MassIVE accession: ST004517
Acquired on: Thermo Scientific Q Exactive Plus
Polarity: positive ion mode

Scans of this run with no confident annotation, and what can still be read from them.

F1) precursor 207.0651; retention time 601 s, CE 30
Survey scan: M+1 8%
strong (>30%): 163.0388 [C9H7O3+ loss of C2H4O] 207.0651 [C11H11O4+ precursor]
weak (<5%): 133.1010 153.0547 161.0958 164.0423
Interpretation: Ion formula C11H11O4+; adduct and structure open. A better scan would help confirm this. Estimated probability 0.98.

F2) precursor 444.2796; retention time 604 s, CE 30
strong (>30%): 73.0288 [C3H5O2+] 89.0597 [C4H9O2+] 117.0545 [C5H9O3+] 133.0858 [C6H13O3+]
medium (5-30%): 59.0497 [C3H7O+] 80.0547 87.0441 [C4H7O2+] 177.1120 [C8H17O4+] 193.0494 [C10H9O4+] 237.0756 [C12H13O5+]
Interpretation: Best ion formula, uncertain: C19H42NO10+. Estimated probability 0.53. The spectrum may be mixed.

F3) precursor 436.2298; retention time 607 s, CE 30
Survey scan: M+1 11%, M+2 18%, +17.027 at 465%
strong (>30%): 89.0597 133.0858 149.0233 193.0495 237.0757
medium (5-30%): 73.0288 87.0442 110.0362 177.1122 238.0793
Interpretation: Low-mass fragments fit 133.0858 C6H13O3+, 89.0597 C4H9O2+, 87.0442 C4H7O2+, 73.0288 C3H5O2+. Often a marker: 133.0858 (polyethylene glycol unit), 89.0597 (polyethylene glycol unit); isomers are possible. No confident formula. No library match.

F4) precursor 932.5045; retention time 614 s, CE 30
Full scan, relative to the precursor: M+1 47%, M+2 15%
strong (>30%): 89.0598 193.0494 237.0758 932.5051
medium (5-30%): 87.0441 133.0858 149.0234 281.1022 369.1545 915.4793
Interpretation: Low-mass fragments fit 133.0858 C6H13O3+, 89.0598 C4H9O2+, 87.0441 C4H7O2+. Often a marker: 133.0858 (polyethylene glycol unit), 89.0598 (polyethylene glycol unit); isomers are possible. No confident formula. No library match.

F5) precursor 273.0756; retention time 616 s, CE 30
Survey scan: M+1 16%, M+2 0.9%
strong (>30%): 123.0439 [C7H7O2+] 179.0336 [C9H7O4+ loss of C6H6O] 273.0754 [C15H13O5+ precursor]
medium (5-30%): 95.0491 [C6H7O+] 107.0490 [C7H7O+] 151.0389 [C8H7O3+] 153.0182 [C7H5O4+] 227.0703 [C14H11O3+ loss of CH2O2] 255.0650 [C15H11O4+ loss of H2O]
weak (<5%): 124.0473
Interpretation: Tentatively BIDD:ER0071, O=C1c2c(O)cc(O)cc2OCC1c1ccc(O)cc1 (C15H12O5, [M+H]+). Class: Isoflavonoids. Estimated probability 0.53.
Chance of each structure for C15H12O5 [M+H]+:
- BIDD:ER0071, O=C1c2c(O)cc(O)cc2OCC1c1ccc(O)cc1 53%
- 6-Hydroxydihydrodaidzein, O=C1c2cc(O)c(O)cc2OCC1c1ccc(O)cc1 18%
- 8-Hydroxydihydrodaidzein, O=C1c2ccc(O)c(O)c2OCC1c1ccc(O)cc1 5%
- 7,8-dihydroxy-3-(4-hydroxyphenyl)-3,4-dihydrochromen-2-one, O=C1Oc2c(ccc(O)c2O)CC1c1ccc(O)cc1 4%
- other 20%

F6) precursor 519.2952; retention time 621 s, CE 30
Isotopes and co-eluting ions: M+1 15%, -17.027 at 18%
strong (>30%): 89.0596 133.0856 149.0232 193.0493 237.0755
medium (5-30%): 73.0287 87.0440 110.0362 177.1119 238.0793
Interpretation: Likely multiply charged ion. This ion alone may not settle the call. Estimated probability 0.90.

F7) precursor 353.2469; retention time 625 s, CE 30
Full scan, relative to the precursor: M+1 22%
strong (>30%): 81.0701 [C6H9+] 353.2474 [C24H33O2+ precursor]
medium (5-30%): 105.0697 [C8H9+] 131.0858 [C10H11+] 145.1010 [C11H13+] 157.1011 [C12H13+] 211.1480 [C16H19+]
weak (<5%): 93.0697 [C7H9+] 197.1321 [C15H17+] 207.0654
Interpretation: Best ion formula, uncertain: C24H33O2+. Estimated probability 0.81.

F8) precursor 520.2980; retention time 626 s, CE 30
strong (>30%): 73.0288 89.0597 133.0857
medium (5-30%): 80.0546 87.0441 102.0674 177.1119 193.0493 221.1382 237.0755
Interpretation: Low-mass fragments fit 133.0857 C6H13O3+, 89.0597 C4H9O2+, 87.0441 C4H7O2+, 73.0288 C3H5O2+. Often a marker: 133.0857 (polyethylene glycol unit), 89.0597 (polyethylene glycol unit); isomers are possible. No confident formula. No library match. The spectrum may be mixed.

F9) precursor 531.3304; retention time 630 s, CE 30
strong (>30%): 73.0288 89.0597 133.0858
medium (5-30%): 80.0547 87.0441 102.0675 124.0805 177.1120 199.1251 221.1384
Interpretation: Low-mass fragments fit 133.0858 C6H13O3+, 89.0597 C4H9O2+, 87.0441 C4H7O2+, 73.0288 C3H5O2+. Often a marker: 133.0858 (polyethylene glycol unit), 89.0597 (polyethylene glycol unit); isomers are possible. No confident formula. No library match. The spectrum may be mixed.

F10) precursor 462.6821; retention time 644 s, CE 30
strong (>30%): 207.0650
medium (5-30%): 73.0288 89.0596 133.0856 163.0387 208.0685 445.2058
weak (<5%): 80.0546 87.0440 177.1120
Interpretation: Low-mass fragments fit 133.0856 C6H13O3+, 89.0596 C4H9O2+, 73.0288 C3H5O2+. Often a marker: 89.0596 (polyethylene glycol unit); isomers are possible. No confident formula. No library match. The spectrum may be mixed.

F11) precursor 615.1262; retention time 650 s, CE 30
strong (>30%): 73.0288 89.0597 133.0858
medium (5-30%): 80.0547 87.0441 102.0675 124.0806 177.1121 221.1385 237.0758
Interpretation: Low-mass fragments fit 133.0858 C6H13O3+, 89.0597 C4H9O2+, 87.0441 C4H7O2+, 73.0288 C3H5O2+. Often a marker: 133.0858 (polyethylene glycol unit), 89.0597 (polyethylene glycol unit); isomers are possible. No confident formula. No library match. The spectrum may be mixed.

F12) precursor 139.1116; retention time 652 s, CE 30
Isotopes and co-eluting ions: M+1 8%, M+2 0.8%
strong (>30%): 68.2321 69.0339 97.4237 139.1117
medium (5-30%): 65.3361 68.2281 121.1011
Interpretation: Ion formula C9H15O+; adduct and structure open.

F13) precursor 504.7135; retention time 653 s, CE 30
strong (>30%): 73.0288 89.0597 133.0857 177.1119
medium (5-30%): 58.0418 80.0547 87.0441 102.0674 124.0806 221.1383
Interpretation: Low-mass fragments fit 133.0857 C6H13O3+, 89.0597 C4H9O2+, 87.0441 C4H7O2+, 73.0288 C3H5O2+. Often a marker: 133.0857 (polyethylene glycol unit), 89.0597 (polyethylene glycol unit); isomers are possible. No confident formula. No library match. The spectrum may be mixed.

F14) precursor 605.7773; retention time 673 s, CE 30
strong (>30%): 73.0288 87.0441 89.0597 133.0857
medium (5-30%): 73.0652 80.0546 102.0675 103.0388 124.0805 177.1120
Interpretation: Low-mass fragments fit 133.0857 C6H13O3+, 103.0388 C4H7O3+, 89.0597 C4H9O2+, 87.0441 C4H7O2+, 73.0652 C4H9O+, 73.0288 C3H5O2+. Often a marker: 133.0857 (polyethylene glycol unit), 89.0597 (polyethylene glycol unit); isomers are possible. No confident formula. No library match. The spectrum may be mixed.

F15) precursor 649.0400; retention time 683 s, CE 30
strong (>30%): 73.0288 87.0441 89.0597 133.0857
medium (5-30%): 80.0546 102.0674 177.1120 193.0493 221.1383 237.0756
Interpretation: Tentative formulas, best first: C16H27O23P2+ (score 0.53, explains 92%). The first would be C16H26O23P2 as [M+H]+. If C16H27O23P2+: peaks explained: 237.0756 C12H13O5+, 221.1383 C10H21O5+, 193.0493 C10H9O4+, 177.1120 C8H17O4+, 133.0857 C6H13O3+, 89.0597 C4H9O2+, 87.0441 C4H7O2+, 73.0288 C3H5O2+. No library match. The spectrum may be mixed.

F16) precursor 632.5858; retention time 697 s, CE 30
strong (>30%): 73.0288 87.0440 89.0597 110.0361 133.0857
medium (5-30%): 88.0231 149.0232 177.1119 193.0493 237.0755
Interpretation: Low-mass fragments fit 133.0857 C6H13O3+, 89.0597 C4H9O2+, 87.0440 C4H7O2+, 73.0288 C3H5O2+. Often a marker: 133.0857 (polyethylene glycol unit), 89.0597 (polyethylene glycol unit); isomers are possible. No confident formula. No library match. The spectrum may be mixed.

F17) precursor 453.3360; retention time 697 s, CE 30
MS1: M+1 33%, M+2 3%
strong (>30%): 453.3359 [C30H45O3+ precursor]
medium (5-30%): 89.0596 95.0853 [C7H11+] 107.0854 [C8H11+] 110.0362 [C6H6O2+•] 121.1011 [C9H13+] 123.1168 [C9H15+] 135.1165 [C10H15+] 149.1324 [C11H17+] 189.1633 [C14H21+]
Interpretation: Ion formula C30H45O3+; adduct and structure open. Class: Prenol lipids. Estimated probability 1.00.
Chance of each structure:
- enoxolone, CC1(C(=O)O)CCC2(C)CCC3(C)C(=CC(=O)C4C5(C)CCC(O)C(C)(C)C5CCC43C)C2C1 as [M+H-H2O]+ 30%
- CC1(C)CCC2(C(=O)O)CCC3(C)C(C(=O)C=C4C5(C)CC=CC(C)(C)C5CCC43C)C2C1 as [M+H]+ 5%
- C=C(C)C1CCC2(C(=O)O)CCC3(C)C(CCC4C5(C)C(C=O)=CC(C)(C)C5CCC43C)C12 as [M+H]+ 5%
- CC1(C(=O)O)CCC2(C)CCC3(C)C(=CC(=O)C4C5(C)CC=CC(C)(C)C5CCC43C)C2C1 as [M+H]+ (in silico) 3%
- other 57%

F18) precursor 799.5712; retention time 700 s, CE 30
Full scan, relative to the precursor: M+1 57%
strong (>30%): 73.0289 [C3H5O2+] 87.0441 [C4H7O2+] 89.0597 110.0362 [C6H6O2+•] 133.0858
medium (5-30%): 88.0231 177.1121 193.0494 [C10H9O4+] 355.2631 [C24H35O2+] 373.2735 [C24H37O3+]
Interpretation: Best ion formula, uncertain: C48H79O9+. This ion alone may not settle the call. Estimated probability 0.80.

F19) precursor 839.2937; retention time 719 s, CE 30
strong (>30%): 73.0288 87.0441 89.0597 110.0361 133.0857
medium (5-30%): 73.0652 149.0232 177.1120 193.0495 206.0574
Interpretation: Low-mass fragments fit 133.0857 C6H13O3+, 89.0597 C4H9O2+, 87.0441 C4H7O2+, 73.0652 C4H9O+, 73.0288 C3H5O2+. Often a marker: 133.0857 (polyethylene glycol unit), 89.0597 (polyethylene glycol unit); isomers are possible. No confident formula. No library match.

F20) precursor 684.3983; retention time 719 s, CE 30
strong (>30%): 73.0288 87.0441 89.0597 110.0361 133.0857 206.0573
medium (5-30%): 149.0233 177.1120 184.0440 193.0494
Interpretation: Low-mass fragments fit 133.0857 C6H13O3+, 89.0597 C4H9O2+, 87.0441 C4H7O2+, 73.0288 C3H5O2+. Often a marker: 133.0857 (polyethylene glycol unit), 89.0597 (polyethylene glycol unit); isomers are possible. No confident formula. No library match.

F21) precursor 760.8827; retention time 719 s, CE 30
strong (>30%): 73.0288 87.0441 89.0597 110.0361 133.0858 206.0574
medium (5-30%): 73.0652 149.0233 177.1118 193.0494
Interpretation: Low-mass fragments fit 133.0858 C6H13O3+, 89.0597 C4H9O2+, 87.0441 C4H7O2+, 73.0652 C4H9O+, 73.0288 C3H5O2+. Often a marker: 133.0858 (polyethylene glycol unit), 89.0597 (polyethylene glycol unit); isomers are possible. No confident formula. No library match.

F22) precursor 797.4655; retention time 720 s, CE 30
strong (>30%): 73.0288 [C3H5O2+] 87.0441 [C4H7O2+] 89.0597 [C4H9O2+] 110.0361 [C6H6O2+•] 133.0857 [C6H13O3+] 206.0573 [C11H10O4+•]
medium (5-30%): 73.0652 [C4H9O+] 149.0233 [C8H5O3+] 177.1120 [C8H17O4+] 193.0492 [C10H9O4+]
Interpretation: Tentatively Soyasaponin III, CC1(C)CC(O)C2(C)CCC3(C)C(=CCC4C5(C)CCC(OC6OC(C(=O)O)C(O)C(O)C6OC6OC(CO)C(O)C(O)C6O)C(C)(CO)C5CCC43C)C2C1 or a related isomer (C42H68O14, [M+H]+). Estimated probability 0.50.
Chance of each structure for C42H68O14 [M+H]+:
- Soyasaponin III, CC1(C)CC(O)C2(C)CCC3(C)C(=CCC4C5(C)CCC(OC6OC(C(=O)O)C(O)C(O)C6OC6OC(CO)C(O)C(O)C6O)C(C)(CO)C5CCC43C)C2C1 11%
- other 89%

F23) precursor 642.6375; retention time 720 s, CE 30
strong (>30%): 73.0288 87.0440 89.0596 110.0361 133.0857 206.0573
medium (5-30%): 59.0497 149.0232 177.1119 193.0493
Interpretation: Low-mass fragments fit 133.0857 C6H13O3+, 89.0596 C4H9O2+, 87.0440 C4H7O2+, 73.0288 C3H5O2+, 59.0497 C3H7O+. Often a marker: 133.0857 (polyethylene glycol unit), 89.0596 (polyethylene glycol unit); isomers are possible. No confident formula. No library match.

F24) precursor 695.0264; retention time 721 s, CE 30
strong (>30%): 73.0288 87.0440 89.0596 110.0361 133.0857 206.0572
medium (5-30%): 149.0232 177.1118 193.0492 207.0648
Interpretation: Low-mass fragments fit 133.0857 C6H13O3+, 89.0596 C4H9O2+, 87.0440 C4H7O2+, 73.0288 C3H5O2+. Often a marker: 133.0857 (polyethylene glycol unit), 89.0596 (polyethylene glycol unit); isomers are possible. Tentative formulas, best first: C27H20O20P+ (score 0.13, explains 89%). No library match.

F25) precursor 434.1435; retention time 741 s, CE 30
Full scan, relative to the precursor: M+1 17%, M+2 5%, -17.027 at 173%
strong (>30%): 59.0497 [C3H7O+] 207.0650 [C11H11O4+] 237.0753 [C12H13O5+]
medium (5-30%): 57.0341 [C3H5O+] 89.0598 [C4H9O2+] 117.0908 [C6H13O2+] 163.0383 [C9H7O3+] 193.0491 [C10H9O4+] 373.0921 [C19H17O8+ loss of C2H7NO] 399.1071 [C21H19O8+ loss of H2O + NH3]
Interpretation: Best ion formula, uncertain: C21H24NO9+. This ion alone may not settle the call. Estimated probability 0.85.

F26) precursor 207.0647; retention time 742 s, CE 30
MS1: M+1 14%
strong (>30%): 115.9640 163.0388 [C9H7O3+ loss of C2H4O] 207.0651 [C11H11O4+ precursor]
medium (5-30%): 67.9071 133.9742 156.9908 184.0013
weak (<5%): 67.9111 116.9712 164.0414
Interpretation: Best ion formula, uncertain: C11H11O4+. Estimated probability 0.90.

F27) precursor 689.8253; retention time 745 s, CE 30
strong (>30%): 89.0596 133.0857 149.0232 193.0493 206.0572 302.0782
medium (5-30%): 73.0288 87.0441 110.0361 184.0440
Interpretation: Low-mass fragments fit 133.0857 C6H13O3+, 89.0596 C4H9O2+, 87.0441 C4H7O2+, 73.0288 C3H5O2+. Often a marker: 133.0857 (polyethylene glycol unit), 89.0596 (polyethylene glycol unit); isomers are possible. No confident formula. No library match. The spectrum may be mixed.

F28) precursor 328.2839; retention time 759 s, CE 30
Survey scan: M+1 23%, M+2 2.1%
strong (>30%): 74.0604 [C3H8NO+] 98.9840
medium (5-30%): 60.0449 [C2H6NO+] 174.9916 226.8936 264.8719 328.2846 [C19H38NO3+ precursor]
weak (<5%): 208.8827 252.9973 282.8830
Interpretation: Best ion formula, uncertain: C19H38NO3+. This ion alone may not settle the call. Estimated probability 0.74.

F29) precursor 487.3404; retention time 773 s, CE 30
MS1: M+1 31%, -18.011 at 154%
strong (>30%): 119.0855 [C9H11+] 487.3413 [C30H47O5+ precursor]
medium (5-30%): 59.0497 [C3H7O+] 95.0854 [C7H11+] 121.1011 [C9H13+] 189.1642 [C14H21+]
weak (<5%): 81.0701 [C6H9+] 175.1485 [C13H19+] 187.1479 [C14H19+] 235.1693 [C15H23O2+]
Interpretation: Tentatively CC1(C(=O)O)CCC2(C)CCC3(C)C(=CC(=O)C4C5(C)CC(O)C(O)C(C)(C)C5CCC43C)C2C1 or a related isomer (C30H46O5, [M+H]+). Class: Prenol lipids. Estimated probability 0.51.
Chance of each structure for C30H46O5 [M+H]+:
- CC1(C(=O)O)CCC2(C)CCC3(C)C(=CC(=O)C4C5(C)CC(O)C(O)C(C)(C)C5CCC43C)C2C1 9%
- 24-Hydroxyglycyrrhetic acid, CC1(C(=O)O)CCC2(C)CCC3(C)C(=CC(=O)C4C5(C)CCC(O)C(C)(CO)C5CCC43C)C2C1 9%
- CC1(C(=O)O)CCC2(C)CCC3(C)C(=CC(=O)C4C5(C)CCC(O)(O)C(C)(C)C5CCC43C)C2C1 7%
- CC1(C(=O)O)CCC2(C)CCC3(C)C(=CC(=O)C4C5(C)C(O)CC(O)C(C)(C)C5CCC43C)C2C1 5%
- CC1CCC2(C(=O)O)CCC3(C)C(=CC(=O)C4C5(C)CC(O)C(O)C(C)(C)C5CCC43C)C2C1C 4%
- other 66%

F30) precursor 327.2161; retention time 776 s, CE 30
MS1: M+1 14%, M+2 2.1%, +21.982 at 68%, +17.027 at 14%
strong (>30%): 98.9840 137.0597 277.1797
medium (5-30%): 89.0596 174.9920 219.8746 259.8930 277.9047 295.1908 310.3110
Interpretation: Best ion formula, uncertain: C18H31O5+. This spectrum alone may not be enough to confirm it. Some main peaks are unassigned, so the spectrum may be mixed.

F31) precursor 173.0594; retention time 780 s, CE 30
strong (>30%): 115.0540 [C9H7+ loss of C2H2O2] 143.0490 [C10H7O+ loss of CH2O] 149.9403 173.0596 [C11H9O2+ precursor]
medium (5-30%): 90.9034 131.0855 131.9300 132.0803 146.9614 161.0596
Interpretation: Best ion formula, uncertain: C11H9O2+. This spectrum alone may not be enough to confirm it. Estimated probability 0.84.

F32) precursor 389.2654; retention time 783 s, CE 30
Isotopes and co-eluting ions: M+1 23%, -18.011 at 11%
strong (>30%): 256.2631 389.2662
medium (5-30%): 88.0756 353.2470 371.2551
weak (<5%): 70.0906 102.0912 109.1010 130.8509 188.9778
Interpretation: Low-mass fragments fit 102.0912 C5H12NO+, 88.0756 C4H10NO+. Tentative formulas, best first: C19H37N2O6+ (score 0.28, explains 72%). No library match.

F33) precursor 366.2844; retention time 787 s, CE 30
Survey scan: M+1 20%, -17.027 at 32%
strong (>30%): 199.1689 [C12H23O2+]
medium (5-30%): 67.8846 71.0859 [C5H11+] 349.2562
weak (<5%): 57.0705 [C4H9+] 73.0287 85.1013 [C6H13+] 200.1726
Interpretation: Tentatively 2-[2-[2-(2-hydroxyethoxy)ethoxy]ethoxy]ethyl decanoate, CCCCCCCCCC(=O)OCCOCCOCCOCCO or a related isomer (C18H36O6, [M+NH4]+). Class: Fatty Acyls. Estimated probability 0.51.
Chance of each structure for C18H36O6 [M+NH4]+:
- 2-[2-[2-(2-hydroxyethoxy)ethoxy]ethoxy]ethyl decanoate, CCCCCCCCCC(=O)OCCOCCOCCOCCO 43%
- other 57%

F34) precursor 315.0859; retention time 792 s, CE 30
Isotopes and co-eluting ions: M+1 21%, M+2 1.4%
strong (>30%): 315.0861 [C17H15O6+ precursor]
medium (5-30%): 300.0628 [C16H12O6+•]
weak (<5%): 135.0439 [C8H7O2+] 153.0546 [C8H9O3+] 167.0338 [C8H7O4+] 179.0339 [C9H7O4+] 244.0729 [C14H12O4+•] 272.0677 [C15H12O5+•] 283.0583
Interpretation: Likely COc1ccc(-c2oc3cc(OC)cc(O)c3c(=O)c2O)cc1 or a close isomer (C17H14O6, [M+H]+). Class: Flavonoids. Estimated probability 0.75.
Chance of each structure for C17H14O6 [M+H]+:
- COc1ccc(-c2oc3cc(OC)cc(O)c3c(=O)c2O)cc1 49%
- other 51%
